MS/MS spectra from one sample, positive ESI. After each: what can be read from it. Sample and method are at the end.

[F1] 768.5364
376.259 <100%> C21H34N3O3+
393.286 <34%> C21H37N4O3+
398.242 <67%>
582.861 <3%>
Assignment: [2M+NH4]+ of C21H33N3O3; best candidate, uncertain: CC(C)(C)C(=O)Nc1cc(NC(=O)C(C)(C)C)cc(NC(=O)C(C)(C)C)c1. Another ion of the same compound would help confirm this. Confidence 0.62. RT 10.5 min.

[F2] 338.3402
69.070 <8%> C5H9+
71.085 <3%> C5H11+
81.069 <8%> C6H9+
83.085 <17%> C6H11+
86.060 <4%> C4H8NO+
93.070 <6%> C7H9+
95.085 <10%> C7H11+
97.101 <14%> C7H13+
100.075 <7%> C5H10NO+
107.085 <6%> C8H11+
109.101 <6%> C8H13+
111.117 <5%> C8H15+
114.091 <6%> C6H12NO+
121.101 <6%> C9H13+
125.096 <3%> C8H13O+
128.106 <4%> C7H14NO+
135.117 <6%> C10H15+
139.111 <2%> C9H15O+
149.132 <4%> C11H17+
156.138 <3%> C9H18NO+
184.169 <2%> C11H22NO+
198.185 <2%> C12H24NO+
212.201 <2%> C13H26NO+
240.232 <2%> C15H30NO+ loss of C7H14
254.248 <2%> C16H32NO+ loss of C6H12
303.305 <7%> C22H39+ loss of H2O + NH3
321.315 <18%> C22H41O+ loss of NH3
338.341 <100%> precursor
Assignment: C22H44NO+; most likely C22H43NO as [M+H]+. No structure assigned. Confidence 0.94. RT 18.9 min.

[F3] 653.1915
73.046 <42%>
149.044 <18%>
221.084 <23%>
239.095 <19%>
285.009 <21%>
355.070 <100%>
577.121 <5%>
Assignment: Reads as siloxane background ion. Confidence 0.95. RT 22.9 min.

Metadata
MS platform: impact II
Study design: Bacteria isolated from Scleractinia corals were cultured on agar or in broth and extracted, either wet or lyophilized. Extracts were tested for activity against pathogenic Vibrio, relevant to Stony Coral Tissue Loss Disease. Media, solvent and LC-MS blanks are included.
Sample: run type: blank
Dataset: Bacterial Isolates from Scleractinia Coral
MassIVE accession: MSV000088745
